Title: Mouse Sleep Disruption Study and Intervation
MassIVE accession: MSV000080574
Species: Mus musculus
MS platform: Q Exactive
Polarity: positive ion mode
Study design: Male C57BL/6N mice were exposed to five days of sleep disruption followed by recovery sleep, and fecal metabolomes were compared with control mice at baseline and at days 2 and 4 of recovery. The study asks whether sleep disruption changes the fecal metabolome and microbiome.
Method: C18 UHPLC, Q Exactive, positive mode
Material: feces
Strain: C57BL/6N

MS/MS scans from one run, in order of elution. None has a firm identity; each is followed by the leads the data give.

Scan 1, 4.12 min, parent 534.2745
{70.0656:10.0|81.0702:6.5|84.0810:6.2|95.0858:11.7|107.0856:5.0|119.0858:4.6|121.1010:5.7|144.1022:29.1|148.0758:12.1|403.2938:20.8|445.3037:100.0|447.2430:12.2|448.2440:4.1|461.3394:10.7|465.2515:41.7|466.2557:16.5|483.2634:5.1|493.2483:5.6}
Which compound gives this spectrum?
Fragments with one fitting formula: 95.0858 C7H11+, 84.0810 C5H10N+, 81.0702 C6H9+, 70.0656 C4H8N+. Tentative formulas, best first: C25H44NO9S+ 0.09.

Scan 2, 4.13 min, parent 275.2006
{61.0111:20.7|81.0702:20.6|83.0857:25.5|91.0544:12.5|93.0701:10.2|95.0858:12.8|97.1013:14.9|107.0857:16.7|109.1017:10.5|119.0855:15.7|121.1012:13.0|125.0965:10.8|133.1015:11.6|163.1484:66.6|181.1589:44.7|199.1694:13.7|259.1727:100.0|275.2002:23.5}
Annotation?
Composition C18H27O2+; not identified further.
Peak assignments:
m/z 275.2002 C18H27O2+ (precursor)
m/z 199.1694 C12H23O2+ (C6H4 lost)
m/z 181.1589 C12H21O+ (C6H6O lost)
m/z 163.1484 C12H19+ (C6H8O2 lost)
m/z 133.1015 C10H13+ (C8H14O2 lost)
m/z 125.0965 C8H13O+ (C10H14O lost)
m/z 119.0855 C9H11+ (C9H16O2 lost)
m/z 109.1017 C8H13+ (C10H14O2 lost)
m/z 107.0857 C8H11+ (C10H16O2 lost)
m/z 97.1013 C7H13+ (C11H14O2 lost)
m/z 95.0858 C7H11+ (C11H16O2 lost)
m/z 93.0701 C7H9+ (C11H18O2 lost)
m/z 91.0544 C7H7+ (C11H20O2 lost)
m/z 83.0857 C6H11+ (C12H16O2 lost)
m/z 81.0702 C6H9+ (C12H18O2 lost)

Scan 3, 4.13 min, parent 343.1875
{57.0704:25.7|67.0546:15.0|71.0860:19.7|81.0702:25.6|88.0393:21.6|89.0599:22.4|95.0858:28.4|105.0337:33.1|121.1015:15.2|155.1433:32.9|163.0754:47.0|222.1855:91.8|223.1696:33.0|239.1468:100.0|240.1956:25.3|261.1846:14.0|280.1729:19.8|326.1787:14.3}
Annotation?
Best ion formula, uncertain: C14H32O7P+. The call may need more than this one scan.

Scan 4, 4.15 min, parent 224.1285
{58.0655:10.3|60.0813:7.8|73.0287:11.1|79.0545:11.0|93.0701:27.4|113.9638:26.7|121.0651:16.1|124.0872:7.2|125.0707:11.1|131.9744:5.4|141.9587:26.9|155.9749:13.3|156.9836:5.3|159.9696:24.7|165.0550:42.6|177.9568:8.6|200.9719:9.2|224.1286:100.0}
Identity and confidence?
Best ion formula, uncertain: C12H18NO3+.

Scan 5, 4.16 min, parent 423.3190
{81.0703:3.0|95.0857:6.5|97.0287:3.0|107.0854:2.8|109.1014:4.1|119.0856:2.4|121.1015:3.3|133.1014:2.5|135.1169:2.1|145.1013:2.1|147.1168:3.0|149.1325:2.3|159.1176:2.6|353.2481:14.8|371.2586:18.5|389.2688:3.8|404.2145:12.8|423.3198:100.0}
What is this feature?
Composition C22H44N2NaO4+; not identified further. This ion alone may not settle the call.

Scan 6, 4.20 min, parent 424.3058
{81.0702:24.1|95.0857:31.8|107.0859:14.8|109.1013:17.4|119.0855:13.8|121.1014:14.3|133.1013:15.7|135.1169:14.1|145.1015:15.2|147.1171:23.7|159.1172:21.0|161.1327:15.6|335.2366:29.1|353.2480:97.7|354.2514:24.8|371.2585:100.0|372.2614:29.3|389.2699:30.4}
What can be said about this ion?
[M+NH4]+ of C24H38O5; probably CC(CCC(=O)O)C1CCC2C3C(=O)C(O)C4CC(O)CCC4(C)C3CCC12C or a near isomer. Class: Steroids and steroid derivatives.
Chance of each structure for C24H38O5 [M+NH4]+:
CC(CCC(=O)O)C1CCC2C3C(=O)C(O)C4CC(O)CCC4(C)C3CCC12C 14%
something else 86%
Peak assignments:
m/z 389.2699 C24H37O4+ (H2O + NH3 lost)
m/z 371.2585 C24H35O3+ (2 H2O + NH3 lost)
m/z 353.2480 C24H33O2+ (H9NO3 lost)
m/z 335.2366 C24H31O+ (H11NO4 lost)
m/z 161.1327 C12H17+
m/z 159.1172 C12H15+
m/z 147.1171 C11H15+
m/z 145.1015 C11H13+
m/z 135.1169 C10H15+
m/z 133.1013 C10H13+
m/z 119.0855 C9H11+
m/z 109.1013 C8H13+
m/z 107.0859 C8H11+
m/z 95.0857 C7H11+
m/z 81.0702 C6H9+

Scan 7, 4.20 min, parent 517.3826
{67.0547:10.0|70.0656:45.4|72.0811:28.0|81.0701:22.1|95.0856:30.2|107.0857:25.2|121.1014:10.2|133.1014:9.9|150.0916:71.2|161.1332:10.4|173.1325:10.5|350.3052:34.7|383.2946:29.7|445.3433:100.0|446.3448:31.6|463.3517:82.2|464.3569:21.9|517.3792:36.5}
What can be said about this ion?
Losses from the precursor: 3 H2O to 463.3517. Fragments with one fitting formula: 173.1325 C13H17+, 161.1332 C12H17+, 150.0916 C9H12NO+, 133.1014 C10H13+, 107.0857 C8H11+, 95.0856 C7H11+, 81.0701 C6H9+, 72.0811 C4H10N+, 70.0656 C4H8N+, 67.0547 C5H7+. Commonly read as 70.0656 (proline immonium), though other structures fit. Tentative formulas, best first: C27H53N2O7+ 0.19.

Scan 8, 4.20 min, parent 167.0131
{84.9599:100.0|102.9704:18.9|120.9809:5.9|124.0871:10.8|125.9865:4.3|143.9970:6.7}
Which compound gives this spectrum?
Probably not a sample metabolite as such: calcium adduct ion, CaC5H7N2O2+.

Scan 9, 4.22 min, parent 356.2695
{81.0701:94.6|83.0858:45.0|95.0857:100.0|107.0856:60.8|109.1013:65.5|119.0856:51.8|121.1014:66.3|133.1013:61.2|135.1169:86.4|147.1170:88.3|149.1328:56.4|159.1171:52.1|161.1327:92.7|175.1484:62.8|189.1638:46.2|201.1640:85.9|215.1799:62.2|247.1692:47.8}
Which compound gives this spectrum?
Fragments with one fitting formula: 161.1327 C12H17+, 159.1171 C12H15+, 149.1328 C11H17+, 147.1170 C11H15+, 135.1169 C10H15+, 133.1013 C10H13+, 119.0856 C9H11+, 109.1013 C8H13+, 107.0856 C8H11+, 95.0857 C7H11+, 83.0858 C6H11+, 81.0701 C6H9+. Tentative formulas, best first: C22H34N3O+ 0.41.

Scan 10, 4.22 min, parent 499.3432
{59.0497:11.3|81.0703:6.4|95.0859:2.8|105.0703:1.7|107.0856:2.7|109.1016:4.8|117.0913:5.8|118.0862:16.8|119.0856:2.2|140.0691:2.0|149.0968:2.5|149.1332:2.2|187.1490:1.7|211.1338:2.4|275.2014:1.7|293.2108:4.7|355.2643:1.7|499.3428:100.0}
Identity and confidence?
Best ion formula, uncertain: C31H47O5+. A better scan would help confirm this.
Peak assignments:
m/z 499.3428 C31H47O5+ (precursor)
m/z 355.2643 C24H35O2+ (C7H12O3 lost)
m/z 293.2108 C18H29O3+
m/z 275.2014 C18H27O2+
m/z 211.1338 C12H19O3+
m/z 187.1490 C14H19+
m/z 149.1332 C11H17+
m/z 149.0968 C10H13O+
m/z 119.0856 C9H11+
m/z 117.0913 C6H13O2+
m/z 109.1016 C8H13+
m/z 107.0856 C8H11+
m/z 105.0703 C8H9+
m/z 95.0859 C7H11+
m/z 81.0703 C6H9+
m/z 59.0497 C3H7O+

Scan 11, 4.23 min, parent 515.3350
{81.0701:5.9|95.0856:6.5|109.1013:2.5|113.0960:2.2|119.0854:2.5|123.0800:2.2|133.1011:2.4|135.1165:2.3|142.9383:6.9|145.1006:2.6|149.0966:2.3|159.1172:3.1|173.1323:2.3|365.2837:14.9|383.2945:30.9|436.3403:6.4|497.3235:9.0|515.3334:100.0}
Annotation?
Losses from the precursor: H2O to 497.3235, C5H8O4 to 383.2945. Tentative formulas, best first: C24H52O9P+ 0.55; C29H48NaO6+ 0.33. If right, neutral C24H51O9P, [M+H]+. Under C24H52O9P+: peaks explained: 497.3235 C24H50O8P+, 383.2945 C19H44O5P+, 365.2837 C19H42O4P+, 173.1323 C13H17+, 159.1172 C12H15+, 149.0966 C10H13O+, 145.1006 C11H13+, 135.1165 C10H15+, 133.1011 C10H13+, 123.0800 C8H11O+, 119.0854 C9H11+, 113.0960 C7H13O+, 109.1013 C8H13+, 95.0856 C7H11+, 81.0701 C6H9+.

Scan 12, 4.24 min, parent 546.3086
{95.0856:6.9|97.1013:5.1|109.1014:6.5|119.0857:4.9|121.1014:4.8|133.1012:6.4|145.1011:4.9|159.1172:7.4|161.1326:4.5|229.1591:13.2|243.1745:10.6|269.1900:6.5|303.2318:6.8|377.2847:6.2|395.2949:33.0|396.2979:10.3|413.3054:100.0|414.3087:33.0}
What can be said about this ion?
Best ion formula, uncertain: C27H48NO8S+.

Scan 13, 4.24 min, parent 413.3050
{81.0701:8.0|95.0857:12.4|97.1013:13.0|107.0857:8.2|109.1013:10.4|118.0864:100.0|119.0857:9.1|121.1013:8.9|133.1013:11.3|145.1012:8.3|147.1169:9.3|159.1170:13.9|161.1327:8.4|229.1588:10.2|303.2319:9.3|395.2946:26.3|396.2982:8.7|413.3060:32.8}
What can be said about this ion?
Composition C27H41O3+; not identified further.

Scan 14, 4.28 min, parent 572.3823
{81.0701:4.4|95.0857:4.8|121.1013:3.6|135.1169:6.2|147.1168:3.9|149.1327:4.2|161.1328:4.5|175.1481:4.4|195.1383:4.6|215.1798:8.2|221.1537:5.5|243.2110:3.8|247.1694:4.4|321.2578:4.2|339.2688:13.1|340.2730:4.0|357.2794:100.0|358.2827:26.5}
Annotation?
Composition C30H54NO9+; not identified further. Some main peaks are unassigned, so the spectrum may be mixed.

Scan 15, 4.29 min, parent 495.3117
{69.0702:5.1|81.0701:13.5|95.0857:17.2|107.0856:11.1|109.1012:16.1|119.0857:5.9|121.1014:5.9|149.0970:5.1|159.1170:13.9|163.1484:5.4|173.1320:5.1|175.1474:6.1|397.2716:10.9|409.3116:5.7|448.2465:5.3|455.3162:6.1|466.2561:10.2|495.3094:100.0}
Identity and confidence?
Losses from the precursor: C3H2O3 to 409.3116. Fragments with one fitting formula: 173.1320 C13H17+, 163.1484 C12H19+, 159.1170 C12H15+, 149.0970 C10H13O+, 119.0857 C9H11+, 109.1012 C8H13+, 107.0856 C8H11+, 95.0857 C7H11+, 81.0701 C6H9+, 69.0702 C5H9+.

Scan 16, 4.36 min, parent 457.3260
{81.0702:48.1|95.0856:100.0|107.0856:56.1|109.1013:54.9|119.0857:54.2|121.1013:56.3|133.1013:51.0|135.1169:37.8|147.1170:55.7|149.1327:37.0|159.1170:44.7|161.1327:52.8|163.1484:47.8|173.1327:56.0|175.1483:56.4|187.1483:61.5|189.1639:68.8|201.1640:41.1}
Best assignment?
Tentative formulas, best first: C30H43F2O+ 0.74; C24H45N2O6+ 0.24. Under C30H43F2O+: peaks explained: 189.1639 C14H21+, 187.1483 C14H19+, 175.1483 C13H19+, 173.1327 C13H17+, 163.1484 C12H19+, 161.1327 C12H17+, 159.1170 C12H15+, 149.1327 C11H17+, 147.1170 C11H15+, 135.1169 C10H15+, 133.1013 C10H13+, 119.0857 C9H11+, 109.1013 C8H13+, 107.0856 C8H11+, 95.0856 C7H11+, 81.0702 C6H9+.

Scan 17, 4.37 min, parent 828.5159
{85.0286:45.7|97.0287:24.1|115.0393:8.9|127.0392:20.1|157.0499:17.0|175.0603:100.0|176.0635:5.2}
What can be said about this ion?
Likely formula C43H70O14 ([M+NH4]+, ion C43H74NO14+).
Peak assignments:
m/z 175.0603 C7H11O5+
m/z 157.0499 C7H9O4+
m/z 127.0392 C6H7O3+
m/z 115.0393 C5H7O3+
m/z 97.0287 C5H5O2+
m/z 85.0286 C4H5O2+

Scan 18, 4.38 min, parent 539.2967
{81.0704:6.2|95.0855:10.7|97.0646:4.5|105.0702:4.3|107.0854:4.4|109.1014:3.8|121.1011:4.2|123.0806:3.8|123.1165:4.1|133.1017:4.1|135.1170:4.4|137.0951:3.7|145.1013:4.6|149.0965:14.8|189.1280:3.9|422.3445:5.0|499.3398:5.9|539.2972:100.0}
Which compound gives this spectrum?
Best ion formula, uncertain: C30H44NaO7+. This ion alone may not settle the call.
Peak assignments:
m/z 539.2972 C30H44NaO7+ (precursor)
m/z 189.1280 C13H17O+
m/z 149.0965 C10H13O+
m/z 145.1013 C11H13+
m/z 135.1170 C10H15+
m/z 133.1017 C10H13+
m/z 123.1165 C9H15+
m/z 123.0806 C8H11O+
m/z 109.1014 C8H13+
m/z 107.0854 C8H11+
m/z 105.0702 C8H9+
m/z 97.0646 C6H9O+
m/z 95.0855 C7H11+
m/z 81.0704 C6H9+

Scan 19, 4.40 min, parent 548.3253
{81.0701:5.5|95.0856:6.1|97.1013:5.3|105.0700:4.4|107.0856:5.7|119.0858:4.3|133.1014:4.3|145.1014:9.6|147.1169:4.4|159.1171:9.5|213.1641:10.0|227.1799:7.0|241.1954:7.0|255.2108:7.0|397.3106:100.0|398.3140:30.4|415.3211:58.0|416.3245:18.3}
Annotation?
Likely formula C27H46O8S ([M+NH4]+, ion C27H50NO8S+).

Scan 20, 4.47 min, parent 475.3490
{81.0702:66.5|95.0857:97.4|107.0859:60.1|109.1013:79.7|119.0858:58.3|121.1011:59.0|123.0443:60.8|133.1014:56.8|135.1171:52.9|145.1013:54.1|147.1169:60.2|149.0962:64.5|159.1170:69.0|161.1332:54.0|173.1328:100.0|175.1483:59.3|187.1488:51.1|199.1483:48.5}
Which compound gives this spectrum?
Fragments with one fitting formula: 173.1328 C13H17+, 161.1332 C12H17+, 159.1170 C12H15+, 147.1169 C11H15+, 145.1013 C11H13+, 135.1171 C10H15+, 133.1014 C10H13+, 123.0443 C7H7O2+, 119.0858 C9H11+, 109.1013 C8H13+, 107.0859 C8H11+, 95.0857 C7H11+, 81.0702 C6H9+. Tentative formulas, best first: C23H47N4O6+ 0.29.

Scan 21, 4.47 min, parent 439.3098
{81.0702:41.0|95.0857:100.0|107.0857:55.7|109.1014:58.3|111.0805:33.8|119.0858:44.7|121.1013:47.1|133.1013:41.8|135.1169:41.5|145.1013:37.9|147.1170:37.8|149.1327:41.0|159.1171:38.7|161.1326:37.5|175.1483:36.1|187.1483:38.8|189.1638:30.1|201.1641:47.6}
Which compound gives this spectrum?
Fragments with one fitting formula: 161.1326 C12H17+, 159.1171 C12H15+, 149.1327 C11H17+, 147.1170 C11H15+, 145.1013 C11H13+, 135.1169 C10H15+, 133.1013 C10H13+, 119.0858 C9H11+, 109.1014 C8H13+, 107.0857 C8H11+, 95.0857 C7H11+, 81.0702 C6H9+.

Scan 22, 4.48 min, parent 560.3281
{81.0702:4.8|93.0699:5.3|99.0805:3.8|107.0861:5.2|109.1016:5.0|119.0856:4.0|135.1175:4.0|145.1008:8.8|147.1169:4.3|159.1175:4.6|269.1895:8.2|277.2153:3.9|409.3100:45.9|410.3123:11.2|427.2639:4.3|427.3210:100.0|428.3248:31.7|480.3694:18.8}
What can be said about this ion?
Best ion formula, uncertain: C28H50NO8S+.

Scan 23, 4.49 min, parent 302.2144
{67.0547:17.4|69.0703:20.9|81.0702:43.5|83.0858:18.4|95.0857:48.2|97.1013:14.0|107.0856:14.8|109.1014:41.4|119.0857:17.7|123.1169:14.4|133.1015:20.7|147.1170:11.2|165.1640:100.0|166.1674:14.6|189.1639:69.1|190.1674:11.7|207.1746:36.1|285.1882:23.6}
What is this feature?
Best ion formula, uncertain: C16H32NO2S+. A better scan would help confirm this.
Peak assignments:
m/z 285.1882 C16H29O2S+ (NH3 lost)
m/z 207.1746 C14H23O+ (C2H9NOS lost)
m/z 189.1639 C14H21+ (C2H11NO2S lost)
m/z 165.1640 C12H21+ (C4H11NO2S lost)
m/z 147.1170 C11H15+ (C5H17NO2S lost)
m/z 133.1015 C10H13+ (C6H19NO2S lost)
m/z 123.1169 C9H15+ (C7H17NO2S lost)
m/z 119.0857 C9H11+ (C7H21NO2S lost)
m/z 109.1014 C8H13+ (C8H19NO2S lost)
m/z 107.0856 C8H11+ (C8H21NO2S lost)
m/z 97.1013 C7H13+
m/z 95.0857 C7H11+
m/z 83.0858 C6H11+
m/z 81.0702 C6H9+
m/z 69.0703 C5H9+
m/z 67.0547 C5H7+

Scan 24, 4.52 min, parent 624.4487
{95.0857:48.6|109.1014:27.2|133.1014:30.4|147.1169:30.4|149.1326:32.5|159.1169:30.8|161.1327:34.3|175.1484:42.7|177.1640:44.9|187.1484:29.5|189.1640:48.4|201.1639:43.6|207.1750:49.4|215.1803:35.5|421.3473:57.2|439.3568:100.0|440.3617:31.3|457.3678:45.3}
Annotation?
Likely formula C35H58O8 ([M+NH4]+, ion C35H62NO8+). Class: Prenol lipids.
Chance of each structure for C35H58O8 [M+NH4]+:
CC1(C)CC2C3=CCC4C5(C)CCC(O)C(C)(CO)C5CCC4(C)C3(C)CCC2(C)C(OC2OCC(O)C(O)C2O)C1O 13%
CC1(C)CC2C3=CCC4C5(C)CCC(O)C(C)(CO)C5CCC4(C)C3(C)CCC2(C)C(O)C1OC1OCC(O)C(O)C1O 5%
something else 82%
Peak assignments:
m/z 457.3678 C30H49O3+ (C5H13NO5 lost)
m/z 215.1803 C16H23+
m/z 207.1750 C14H23O+
m/z 201.1639 C15H21+
m/z 189.1640 C14H21+
m/z 187.1484 C14H19+
m/z 177.1640 C13H21+
m/z 175.1484 C13H19+
m/z 161.1327 C12H17+
m/z 159.1169 C12H15+
m/z 149.1326 C11H17+
m/z 147.1169 C11H15+
m/z 133.1014 C10H13+
m/z 109.1014 C8H13+
m/z 95.0857 C7H11+

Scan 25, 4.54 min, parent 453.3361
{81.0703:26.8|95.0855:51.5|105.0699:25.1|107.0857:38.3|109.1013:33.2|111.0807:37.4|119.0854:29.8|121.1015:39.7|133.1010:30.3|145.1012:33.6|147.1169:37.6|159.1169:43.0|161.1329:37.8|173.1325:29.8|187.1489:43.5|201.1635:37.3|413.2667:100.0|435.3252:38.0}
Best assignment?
Composition C30H45O3+; not identified further.
Peak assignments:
m/z 435.3252 C30H43O2+ (H2O lost)
m/z 201.1635 C15H21+
m/z 187.1489 C14H19+
m/z 173.1325 C13H17+
m/z 161.1329 C12H17+
m/z 159.1169 C12H15+
m/z 147.1169 C11H15+
m/z 145.1012 C11H13+
m/z 133.1010 C10H13+
m/z 119.0854 C9H11+
m/z 111.0807 C7H11O+
m/z 109.1013 C8H13+
m/z 107.0857 C8H11+
m/z 105.0699 C8H9+
m/z 95.0855 C7H11+
m/z 81.0703 C6H9+
